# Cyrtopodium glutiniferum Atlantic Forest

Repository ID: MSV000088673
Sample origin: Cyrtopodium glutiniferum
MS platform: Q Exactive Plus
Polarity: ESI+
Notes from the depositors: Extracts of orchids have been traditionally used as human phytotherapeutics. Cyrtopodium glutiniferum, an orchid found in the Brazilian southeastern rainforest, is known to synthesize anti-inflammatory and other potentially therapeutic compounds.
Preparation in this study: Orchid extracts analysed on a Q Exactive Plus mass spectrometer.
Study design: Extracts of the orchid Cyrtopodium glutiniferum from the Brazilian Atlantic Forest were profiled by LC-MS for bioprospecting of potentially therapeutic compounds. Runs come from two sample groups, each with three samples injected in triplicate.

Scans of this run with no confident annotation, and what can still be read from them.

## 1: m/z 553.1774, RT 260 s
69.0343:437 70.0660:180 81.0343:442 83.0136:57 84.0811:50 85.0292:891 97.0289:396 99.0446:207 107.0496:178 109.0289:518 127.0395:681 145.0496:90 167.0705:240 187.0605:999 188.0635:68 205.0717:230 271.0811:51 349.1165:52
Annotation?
Small ions: 127.0395 C6H7O3+, 109.0289 C6H5O2+, 107.0496 C7H7O+, 99.0446 C5H7O2+, 97.0289 C5H5O2+, 85.0292 C4H5O2+, 84.0811 C5H10N+, 83.0136 C4H3O2+, 81.0343 C5H5O+, 70.0660 C4H8N+, 69.0343 C4H5O+. No formula scored well. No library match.

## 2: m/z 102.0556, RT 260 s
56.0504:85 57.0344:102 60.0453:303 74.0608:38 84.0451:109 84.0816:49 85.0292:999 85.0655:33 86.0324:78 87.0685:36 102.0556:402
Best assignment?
C4H8NO2+; most likely C4H7NO2 as [M+H]+. No structure assigned. Confidence 0.87.
Candidates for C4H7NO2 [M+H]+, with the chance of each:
- Acetoacetamide, CC(=O)CC(N)=O (19%)
- Diacetamide, CC(=O)NC(C)=O (3%)
- other (78%)
Peak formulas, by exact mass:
- 56.0504: C3H6N+
- 57.0344: C3H5O+
- 60.0453: C2H6NO+
- 84.0451: C4H6NO+
- 85.0292: C4H5O2+
- 102.0556: C4H8NO2+ precursor

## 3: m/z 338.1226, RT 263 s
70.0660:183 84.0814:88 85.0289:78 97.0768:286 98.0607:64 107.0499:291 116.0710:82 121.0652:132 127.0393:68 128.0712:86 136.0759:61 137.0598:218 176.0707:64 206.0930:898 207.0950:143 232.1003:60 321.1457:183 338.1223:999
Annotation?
Small ions: 136.0759 C8H10NO+, 128.0712 C6H10NO2+, 127.0393 C6H7O3+, 121.0652 C8H9O+, 116.0710 C5H10NO2+, 107.0499 C7H7O+, 98.0607 C5H8NO+, 97.0768 C5H9N2+, 85.0289 C4H5O2+, 84.0814 C5H10N+, 70.0660 C4H8N+. No formula scored well. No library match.

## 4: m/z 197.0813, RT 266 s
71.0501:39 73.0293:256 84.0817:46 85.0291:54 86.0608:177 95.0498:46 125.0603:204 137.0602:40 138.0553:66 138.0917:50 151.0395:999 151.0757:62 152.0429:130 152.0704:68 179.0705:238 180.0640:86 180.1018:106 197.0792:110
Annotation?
C10H13O4+; most likely C10H12O4 as [M+H]+. No structure assigned. Confidence 0.81.
Candidates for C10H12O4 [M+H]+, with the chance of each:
- beta-Hydroxypropiovanillone, COc1cc(C(=O)CCO)ccc1O (10%)
- other (90%)
Peak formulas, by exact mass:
- 73.0293: C3H5O2+
- 85.0291: C4H5O2+
- 95.0498: C6H7O+
- 125.0603: C7H9O2+
- 151.0395: C8H7O3+
- 151.0757: C9H11O2+
- 179.0705: C10H11O3+

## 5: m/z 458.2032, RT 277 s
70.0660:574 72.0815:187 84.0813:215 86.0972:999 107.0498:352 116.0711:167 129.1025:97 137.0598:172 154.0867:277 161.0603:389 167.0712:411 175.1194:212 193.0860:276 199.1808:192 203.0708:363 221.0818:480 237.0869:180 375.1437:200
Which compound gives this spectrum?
Best ion formula, uncertain: C21H32NO10+. Another ion of the same compound would help confirm this. Confidence 0.66.
Peak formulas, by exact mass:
- 107.0498: C7H7O+
- 137.0598: C8H9O2+
- 154.0867: C8H12NO2+
- 161.0603: C10H9O2+
- 167.0712: C9H11O3+
- 193.0860: C11H13O3+
- 203.0708: C12H11O3+
- 221.0818: C12H13O4+

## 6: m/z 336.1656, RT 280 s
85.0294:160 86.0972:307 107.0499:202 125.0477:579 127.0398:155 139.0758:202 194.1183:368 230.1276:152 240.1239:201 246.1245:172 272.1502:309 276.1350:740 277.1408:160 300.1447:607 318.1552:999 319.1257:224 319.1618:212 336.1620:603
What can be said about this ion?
Mass differences fit H2O to 318.1552, 2 H2O to 300.1447, CH2O2 + H2O to 272.1502. Small ions: 127.0398 C6H7O3+, 107.0499 C7H7O+, 86.0972 C5H12N+. No formula scored well. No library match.

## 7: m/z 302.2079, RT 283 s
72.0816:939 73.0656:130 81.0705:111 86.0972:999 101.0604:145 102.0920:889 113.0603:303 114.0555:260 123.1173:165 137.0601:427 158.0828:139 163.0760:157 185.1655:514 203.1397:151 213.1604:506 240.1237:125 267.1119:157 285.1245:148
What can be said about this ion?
Best ion formula, uncertain: C14H28N3O4+. Confidence 0.54.
Candidates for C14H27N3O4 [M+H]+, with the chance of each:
- Val-Leu-Ala, CC(C)CC(NC(=O)C(N)C(C)C)C(=O)NC(C)C(=O)O (15%)
- Leu-Val-Ala, CC(C)CC(N)C(=O)NC(C(=O)NC(C)C(=O)O)C(C)C (8%)
- Ile-Val-Ala, CCC(C)C(N)C(=O)NC(C(=O)NC(C)C(=O)O)C(C)C (5%)
- Val-Ile-Ala, CCC(C)C(NC(=O)C(N)C(C)C)C(=O)NC(C)C(=O)O (5%)
- other (67%)
Peak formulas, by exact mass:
- 72.0816: C4H10N+
- 73.0656: C4H9O+
- 81.0705: C6H9+
- 86.0972: C5H12N+
- 101.0604: C5H9O2+
- 102.0920: C5H12NO+
- 113.0603: C6H9O2+
- 114.0555: C5H8NO2+
- 123.1173: C9H15+
- 137.0601: C8H9O2+
- 158.0828: C7H12NO3+
- 163.0760: C10H11O2+
- 185.1655: C10H21N2O+
- 203.1397: C9H19N2O3+
- 213.1604: C11H21N2O2+

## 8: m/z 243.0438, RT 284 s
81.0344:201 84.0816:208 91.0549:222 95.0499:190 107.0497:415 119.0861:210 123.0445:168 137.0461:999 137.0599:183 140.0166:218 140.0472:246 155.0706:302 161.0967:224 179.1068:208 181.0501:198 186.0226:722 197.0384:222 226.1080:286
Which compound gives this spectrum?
Mass differences fit CH2O2 to 197.0384. Small ions: 155.0706 C8H11O3+, 123.0445 C7H7O2+, 119.0861 C9H11+, 107.0497 C7H7O+, 95.0499 C6H7O+, 91.0549 C7H7+, 84.0816 C5H10N+, 81.0344 C5H5O+. No formula scored well. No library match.

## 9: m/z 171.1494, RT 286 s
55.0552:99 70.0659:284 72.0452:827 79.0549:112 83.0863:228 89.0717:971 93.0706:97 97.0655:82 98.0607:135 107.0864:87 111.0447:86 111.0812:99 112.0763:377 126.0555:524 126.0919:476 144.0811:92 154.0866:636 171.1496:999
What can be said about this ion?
C9H19N2O+; most likely C9H18N2O as [M+H]+. No structure assigned. Confidence 0.90.
Candidates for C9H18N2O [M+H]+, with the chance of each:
- 3-Cyclohexyl-1,1-dimethylurea, CN(C)C(=O)NC1CCCCC1 (19%)
- other (81%)
Peak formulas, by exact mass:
- 55.0552: C4H7+
- 70.0659: C4H8N+
- 72.0452: C3H6NO+
- 79.0549: C6H7+
- 83.0863: C6H11+
- 89.0717: C3H9N2O+
- 93.0706: C7H9+
- 97.0655: C6H9O+
- 98.0607: C5H8NO+
- 107.0864: C8H11+
- 111.0812: C7H11O+
- 112.0763: C6H10NO+
- 126.0919: C7H12NO+
- 171.1496: C9H19N2O+ precursor

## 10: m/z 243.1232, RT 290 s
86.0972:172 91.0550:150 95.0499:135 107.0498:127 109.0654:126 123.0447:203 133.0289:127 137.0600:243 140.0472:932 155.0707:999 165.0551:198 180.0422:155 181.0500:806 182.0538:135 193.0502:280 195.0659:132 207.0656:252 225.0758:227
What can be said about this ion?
Small ions: 155.0707 C8H11O3+, 123.0447 C7H7O2+, 109.0654 C7H9O+, 107.0498 C7H7O+, 95.0499 C6H7O+, 91.0550 C7H7+, 86.0972 C5H12N+. No formula scored well. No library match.

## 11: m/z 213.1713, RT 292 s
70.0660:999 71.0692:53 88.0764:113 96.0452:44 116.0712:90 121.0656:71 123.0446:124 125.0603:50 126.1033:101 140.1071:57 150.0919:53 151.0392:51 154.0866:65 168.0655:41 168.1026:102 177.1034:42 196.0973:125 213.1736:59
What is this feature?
Best ion formula, uncertain: C10H21N4O+. Another ion of the same compound would help confirm this. Confidence 0.81.
Peak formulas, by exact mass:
- 70.0660: C4H8N+
- 88.0764: C4H10NO+
- 96.0452: C5H6NO+
- 126.1033: C6H12N3+
- 140.1071: C8H14NO+
- 213.1736: C10H21N4O+ precursor

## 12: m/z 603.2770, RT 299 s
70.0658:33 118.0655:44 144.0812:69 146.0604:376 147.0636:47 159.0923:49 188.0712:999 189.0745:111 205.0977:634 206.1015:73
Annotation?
Small ions: 146.0604 C9H8NO+, 144.0812 C10H10N+. No formula scored well. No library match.

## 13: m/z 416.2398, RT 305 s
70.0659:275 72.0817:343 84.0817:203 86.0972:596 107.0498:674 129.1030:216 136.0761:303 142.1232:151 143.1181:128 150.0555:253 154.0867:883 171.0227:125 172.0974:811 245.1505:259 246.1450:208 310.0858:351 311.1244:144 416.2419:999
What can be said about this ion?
Small ions: 172.0974 C8H14NO3+, 154.0867 C8H12NO2+, 142.1232 C8H16NO+, 136.0761 C8H10NO+, 129.1030 C6H13N2O+, 107.0498 C7H7O+, 86.0972 C5H12N+, 70.0659 C4H8N+. Ranked ion formulas (unconfirmed): C19H34N3O7+ 0.45. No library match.

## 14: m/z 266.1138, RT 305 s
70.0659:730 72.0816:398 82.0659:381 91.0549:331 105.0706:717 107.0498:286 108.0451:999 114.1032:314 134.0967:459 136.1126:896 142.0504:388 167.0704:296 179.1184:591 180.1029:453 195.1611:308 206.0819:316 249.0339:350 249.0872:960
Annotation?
Mass differences fit NH3 to 249.0872. Small ions: 142.0504 C6H8NO3+, 136.1126 C9H14N+, 134.0967 C9H12N+, 114.1032 C5H12N3+, 108.0451 C6H6NO+, 107.0498 C7H7O+, 105.0706 C8H9+, 91.0549 C7H7+, 82.0659 C5H8N+, 72.0816 C4H10N+, 70.0659 C4H8N+. No formula scored well. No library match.

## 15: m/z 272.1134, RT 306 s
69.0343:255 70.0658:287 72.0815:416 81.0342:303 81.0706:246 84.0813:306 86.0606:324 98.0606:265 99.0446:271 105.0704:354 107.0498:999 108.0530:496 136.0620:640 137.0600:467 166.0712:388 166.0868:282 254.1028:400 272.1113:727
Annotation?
Mass differences fit H2O to 254.1028, C8H13NO5 to 69.0343. Small ions: 136.0620 C5H6N5+, 107.0498 C7H7O+, 105.0704 C8H9+, 99.0446 C5H7O2+, 98.0606 C5H8NO+, 86.0606 C4H8NO+, 84.0813 C5H10N+, 81.0706 C6H9+, 81.0342 C5H5O+, 72.0815 C4H10N+, 70.0658 C4H8N+, 69.0343 C4H5O+. No formula scored well. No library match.

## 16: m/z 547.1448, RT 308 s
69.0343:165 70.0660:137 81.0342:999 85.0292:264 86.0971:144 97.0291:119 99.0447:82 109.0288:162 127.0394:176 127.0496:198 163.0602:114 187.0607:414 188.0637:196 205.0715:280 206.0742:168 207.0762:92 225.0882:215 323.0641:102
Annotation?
Small ions: 127.0394 C6H7O3+, 109.0288 C6H5O2+, 99.0447 C5H7O2+, 97.0291 C5H5O2+, 86.0971 C5H12N+, 85.0292 C4H5O2+, 81.0342 C5H5O+, 69.0343 C4H5O+. No formula scored well. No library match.

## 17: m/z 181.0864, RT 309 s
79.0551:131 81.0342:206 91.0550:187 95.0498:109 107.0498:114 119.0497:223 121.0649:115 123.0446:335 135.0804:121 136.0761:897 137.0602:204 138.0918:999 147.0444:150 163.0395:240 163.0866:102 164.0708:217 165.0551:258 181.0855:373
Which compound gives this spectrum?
Composition C10H13O3+; not identified further.

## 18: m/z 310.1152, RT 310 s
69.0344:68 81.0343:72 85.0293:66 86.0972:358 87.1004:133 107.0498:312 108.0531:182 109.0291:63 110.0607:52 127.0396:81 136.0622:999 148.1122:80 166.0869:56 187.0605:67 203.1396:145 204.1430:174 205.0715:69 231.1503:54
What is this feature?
C12H16N5O5+; most likely C12H15N5O5 as [M+H]+. No structure assigned. Confidence 0.79.
Candidates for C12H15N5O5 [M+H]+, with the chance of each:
- CC(=O)OCC1OC(n2cnc3c(N)ncnc32)C(O)C1O (14%)
- other (86%)
Peak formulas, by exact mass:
- 69.0344: C4H5O+
- 81.0343: C5H5O+
- 85.0293: C4H5O2+
- 86.0972: C5H12N+
- 107.0498: C7H7O+
- 109.0291: C6H5O2+
- 110.0607: C6H8NO+
- 127.0396: C6H7O3+
- 136.0622: C5H6N5+
- 148.1122: C10H14N+
- 166.0869: C9H12NO2+
- 187.0605: C8H11O5+

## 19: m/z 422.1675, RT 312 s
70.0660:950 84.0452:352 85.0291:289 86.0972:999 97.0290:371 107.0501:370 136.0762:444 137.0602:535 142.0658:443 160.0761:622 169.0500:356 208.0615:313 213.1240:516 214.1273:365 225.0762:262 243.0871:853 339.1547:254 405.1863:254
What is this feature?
Small ions: 160.0761 C10H10NO+, 142.0658 C10H8N+, 136.0762 C8H10NO+, 107.0501 C7H7O+, 97.0290 C5H5O2+, 86.0972 C5H12N+, 85.0291 C4H5O2+, 84.0452 C4H6NO+, 70.0660 C4H8N+. Ranked ion formulas (unconfirmed): C17H28NO11+ 0.19. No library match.

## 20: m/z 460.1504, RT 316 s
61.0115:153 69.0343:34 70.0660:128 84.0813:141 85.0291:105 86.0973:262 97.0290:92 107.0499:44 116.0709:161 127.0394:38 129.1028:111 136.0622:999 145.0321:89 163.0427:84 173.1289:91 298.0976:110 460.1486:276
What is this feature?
Mass differences fit C6H10O5 to 298.0976. Small ions: 173.1289 C8H17N2O2+, 136.0622 C5H6N5+, 129.1028 C6H13N2O+, 116.0709 C5H10NO2+, 97.0290 C5H5O2+, 86.0973 C5H12N+, 85.0291 C4H5O2+, 84.0813 C5H10N+. Ranked ion formulas (unconfirmed): C17H26N5O8S+ 0.13. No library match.

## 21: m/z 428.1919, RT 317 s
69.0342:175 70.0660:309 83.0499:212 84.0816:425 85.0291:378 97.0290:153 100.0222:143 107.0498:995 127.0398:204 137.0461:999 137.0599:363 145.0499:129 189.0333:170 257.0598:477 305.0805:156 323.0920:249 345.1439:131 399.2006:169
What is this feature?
Small ions: 137.0461 C5H5N4O+, 127.0398 C6H7O3+, 107.0498 C7H7O+, 97.0290 C5H5O2+, 85.0291 C4H5O2+, 84.0816 C5H10N+, 83.0499 C5H7O+, 69.0342 C4H5O+. No formula scored well. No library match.

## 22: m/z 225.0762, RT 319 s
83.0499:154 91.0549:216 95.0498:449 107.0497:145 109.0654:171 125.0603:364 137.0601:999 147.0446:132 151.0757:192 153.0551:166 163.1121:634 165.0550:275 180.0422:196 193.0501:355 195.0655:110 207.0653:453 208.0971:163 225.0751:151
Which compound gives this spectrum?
C11H13O5+; most likely C11H12O5 as [M+H]+. No structure assigned. Confidence 0.88.
Peak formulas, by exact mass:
- 83.0499: C5H7O+
- 91.0549: C7H7+
- 95.0498: C6H7O+
- 107.0497: C7H7O+
- 109.0654: C7H9O+
- 125.0603: C7H9O2+
- 137.0601: C8H9O2+
- 147.0446: C9H7O2+
- 151.0757: C9H11O2+
- 153.0551: C8H9O3+
- 165.0550: C9H9O3+
- 180.0422: C9H8O4+•
- 193.0501: C10H9O4+
- 195.0655: C10H11O4+
- 207.0653: C11H11O4+
- 225.0751: C11H13O5+ precursor

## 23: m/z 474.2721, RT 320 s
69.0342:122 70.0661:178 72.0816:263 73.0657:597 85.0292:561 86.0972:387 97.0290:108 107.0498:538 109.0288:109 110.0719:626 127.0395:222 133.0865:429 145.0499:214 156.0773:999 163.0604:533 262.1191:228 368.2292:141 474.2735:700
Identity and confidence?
Small ions: 156.0773 C6H10N3O2+, 133.0865 C6H13O3+, 127.0395 C6H7O3+, 110.0719 C5H8N3+, 109.0288 C6H5O2+, 107.0498 C7H7O+, 97.0290 C5H5O2+, 86.0972 C5H12N+, 85.0292 C4H5O2+, 72.0816 C4H10N+, 69.0342 C4H5O+. No formula scored well. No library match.

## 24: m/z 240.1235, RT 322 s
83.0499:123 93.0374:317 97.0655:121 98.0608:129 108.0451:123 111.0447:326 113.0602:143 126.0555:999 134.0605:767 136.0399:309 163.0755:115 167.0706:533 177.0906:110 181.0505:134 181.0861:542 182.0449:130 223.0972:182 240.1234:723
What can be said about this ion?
C12H18NO4+; most likely C12H17NO4 as [M+H]+. No structure assigned. Confidence 0.77.
Peak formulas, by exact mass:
- 83.0499: C5H7O+
- 97.0655: C6H9O+
- 98.0608: C5H8NO+
- 108.0451: C6H6NO+
- 111.0447: C6H7O2+
- 113.0602: C6H9O2+
- 126.0555: C6H8NO2+
- 134.0605: C8H8NO+
- 136.0399: C7H6NO2+
- 163.0755: C10H11O2+
- 167.0706: C9H11O3+
- 181.0505: C9H9O4+
- 181.0861: C10H13O3+
- 182.0449: C8H8NO4+
- 223.0972: C12H15O4+
- 240.1234: C12H18NO4+ precursor

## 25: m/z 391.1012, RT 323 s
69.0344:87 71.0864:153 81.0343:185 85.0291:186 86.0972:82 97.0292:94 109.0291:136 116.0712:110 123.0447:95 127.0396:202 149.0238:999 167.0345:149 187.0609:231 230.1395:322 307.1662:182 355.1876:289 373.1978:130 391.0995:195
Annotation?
Small ions: 127.0396 C6H7O3+, 123.0447 C7H7O2+, 116.0712 C5H10NO2+, 109.0291 C6H5O2+, 97.0292 C5H5O2+, 86.0972 C5H12N+, 85.0291 C4H5O2+, 81.0343 C5H5O+. No formula scored well. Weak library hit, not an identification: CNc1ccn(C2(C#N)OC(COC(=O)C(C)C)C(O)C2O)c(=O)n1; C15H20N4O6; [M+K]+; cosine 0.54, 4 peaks.
